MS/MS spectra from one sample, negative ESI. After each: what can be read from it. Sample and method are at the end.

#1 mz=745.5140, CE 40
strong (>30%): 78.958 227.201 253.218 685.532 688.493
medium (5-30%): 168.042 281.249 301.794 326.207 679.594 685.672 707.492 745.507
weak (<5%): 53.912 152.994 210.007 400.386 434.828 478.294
Best ion formula, uncertain: C39H74N2O9P-. Eluted at 275 s.

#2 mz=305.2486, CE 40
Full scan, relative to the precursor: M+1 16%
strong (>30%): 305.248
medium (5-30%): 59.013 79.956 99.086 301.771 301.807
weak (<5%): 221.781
Best ion formula, uncertain: C20H33O2-. This scan alone may not settle the call. Eluted at 267 s.

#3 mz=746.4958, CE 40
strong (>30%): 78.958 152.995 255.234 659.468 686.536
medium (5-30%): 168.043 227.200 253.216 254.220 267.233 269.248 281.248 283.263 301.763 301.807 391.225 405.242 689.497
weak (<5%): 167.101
Best ion formula, uncertain: C39H73NO10P-. Eluted at 275 s.

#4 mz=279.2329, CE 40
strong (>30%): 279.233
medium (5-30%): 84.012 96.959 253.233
Best ion formula, uncertain: C18H31O2-. This scan alone may not settle the call. Eluted at 279 s.

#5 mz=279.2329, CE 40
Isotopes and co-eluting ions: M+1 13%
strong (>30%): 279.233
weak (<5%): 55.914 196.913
Best ion formula, uncertain: C18H31O2-. This scan alone may not settle the call. Eluted at 268 s.

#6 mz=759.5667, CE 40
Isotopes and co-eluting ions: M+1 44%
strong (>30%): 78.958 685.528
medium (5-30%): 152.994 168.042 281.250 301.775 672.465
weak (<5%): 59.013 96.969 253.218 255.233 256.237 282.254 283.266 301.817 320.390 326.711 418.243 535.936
Ion formula C41H80N2O8P-; adduct and structure open. Eluted at 278 s.

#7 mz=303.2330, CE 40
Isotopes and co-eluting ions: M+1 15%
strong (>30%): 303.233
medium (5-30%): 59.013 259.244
Ion C20H31O2-, likely [M-H]- of C20H32O2; structure open. This scan alone may not settle the call. Eluted at 281 s.
Peaks:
303.233: C20H31O2- (precursor)
259.244: C19H31-

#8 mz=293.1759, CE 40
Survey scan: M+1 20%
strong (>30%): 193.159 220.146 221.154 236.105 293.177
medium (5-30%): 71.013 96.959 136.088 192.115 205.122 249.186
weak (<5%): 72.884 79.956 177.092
Precursor loses CO2 to 249.186. Eluted at 267 s.

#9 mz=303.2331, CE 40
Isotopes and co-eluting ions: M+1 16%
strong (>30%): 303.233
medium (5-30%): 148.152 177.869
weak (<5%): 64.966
Best ion formula, uncertain: C20H31O2-. This scan alone may not settle the call. Eluted at 274 s.

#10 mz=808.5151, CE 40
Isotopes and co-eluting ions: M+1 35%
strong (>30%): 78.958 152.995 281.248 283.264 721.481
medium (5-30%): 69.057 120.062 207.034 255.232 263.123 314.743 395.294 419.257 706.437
Ion formula C44H75NO10P-; adduct and structure open. Class: Glycerophospholipids. Eluted at 275 s.
Peaks:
721.481: C41H70O8P-
706.437: C43H63O6P-•
419.257: C21H40O6P-
395.294: C27H39O2-
283.264: C18H35O2-
281.248: C18H33O2-
255.232: C16H31O2-
152.995: C3H6O5P-

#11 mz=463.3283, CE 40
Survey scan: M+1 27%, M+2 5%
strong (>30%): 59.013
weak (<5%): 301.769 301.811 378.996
Best ion formula, uncertain: C24H47O8-. This scan alone may not settle the call. Eluted at 264 s.

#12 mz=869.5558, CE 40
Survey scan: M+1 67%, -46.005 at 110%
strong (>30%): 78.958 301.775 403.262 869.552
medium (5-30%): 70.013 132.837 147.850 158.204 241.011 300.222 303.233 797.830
Best ion formula, uncertain: C47H82O12P-. Eluted at 280 s.

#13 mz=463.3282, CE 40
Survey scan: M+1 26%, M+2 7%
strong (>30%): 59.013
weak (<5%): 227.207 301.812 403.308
Best ion formula, uncertain: C24H47O8-. This scan alone may not settle the call. Eluted at 282 s.

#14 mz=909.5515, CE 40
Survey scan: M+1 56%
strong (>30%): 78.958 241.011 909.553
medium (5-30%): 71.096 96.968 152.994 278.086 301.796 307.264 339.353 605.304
Ion formula C49H82O13P-; adduct and structure open. Eluted at 270 s.

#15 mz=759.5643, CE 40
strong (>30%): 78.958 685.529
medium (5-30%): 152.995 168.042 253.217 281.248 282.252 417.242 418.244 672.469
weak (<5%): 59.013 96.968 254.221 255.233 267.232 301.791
Best ion formula, uncertain: C41H80N2O8P-. This scan alone may not settle the call. The spectrum may be mixed. Eluted at 269 s.

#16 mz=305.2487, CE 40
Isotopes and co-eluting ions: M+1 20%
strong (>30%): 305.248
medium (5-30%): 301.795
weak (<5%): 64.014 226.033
Best ion formula, uncertain: C20H33O2-. This scan alone may not settle the call. Eluted at 272 s.

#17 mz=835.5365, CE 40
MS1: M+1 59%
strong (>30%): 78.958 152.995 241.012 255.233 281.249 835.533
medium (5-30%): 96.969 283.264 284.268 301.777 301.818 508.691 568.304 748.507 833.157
Ion formula C46H77NO10P-; adduct and structure open. Class: Glycerophospholipids. What was isolated is the M+1 isotope of that ion. Eluted at 283 s.

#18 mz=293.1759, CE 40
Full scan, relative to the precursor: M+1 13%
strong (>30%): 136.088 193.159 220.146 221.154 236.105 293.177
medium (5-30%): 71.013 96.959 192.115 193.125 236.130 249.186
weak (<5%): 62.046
Precursor loses CO2 to 249.186. Tentative formulas, best first: C17H25O4-, score 0.82. Under C17H25O4-: fragments: 249.186 C16H25O2-, 221.154 C14H21O2-, 193.159 C13H21O-, 71.013 C3H3O2-. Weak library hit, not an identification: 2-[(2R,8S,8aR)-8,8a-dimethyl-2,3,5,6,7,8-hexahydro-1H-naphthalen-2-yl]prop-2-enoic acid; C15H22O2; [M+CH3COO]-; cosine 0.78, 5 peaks. Eluted at 276 s.

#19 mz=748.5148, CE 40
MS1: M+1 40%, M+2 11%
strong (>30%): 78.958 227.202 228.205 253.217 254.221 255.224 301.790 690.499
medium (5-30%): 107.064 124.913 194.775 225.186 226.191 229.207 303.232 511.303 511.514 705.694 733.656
Best ion formula, uncertain: C39H75NO10P-. Some main peaks are unassigned, so the spectrum may be mixed. Eluted at 277 s.

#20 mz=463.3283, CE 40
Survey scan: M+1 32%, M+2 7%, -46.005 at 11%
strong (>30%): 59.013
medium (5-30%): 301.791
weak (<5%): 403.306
Best ion formula, uncertain: C24H47O8-. This scan alone may not settle the call. Eluted at 273 s.

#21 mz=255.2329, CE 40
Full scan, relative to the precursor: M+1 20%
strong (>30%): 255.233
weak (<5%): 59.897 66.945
Best ion formula, uncertain: C16H31O2-. This scan alone may not settle the call. Eluted at 281 s.

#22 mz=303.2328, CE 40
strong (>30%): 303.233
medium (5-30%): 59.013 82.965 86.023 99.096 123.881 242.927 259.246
Ion formula C20H31O2-; adduct and structure open. This scan alone may not settle the call. Eluted at 264 s.

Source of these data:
Sample origin: Homo sapiens; Rickettsia parkeri
MS platform: Thermo Q Exactive HF hybrid Orbitrap
Material: A549 cells
Treatment: Rickettsia parkeri infection
Strain: A549
Time: 4 days
Dataset: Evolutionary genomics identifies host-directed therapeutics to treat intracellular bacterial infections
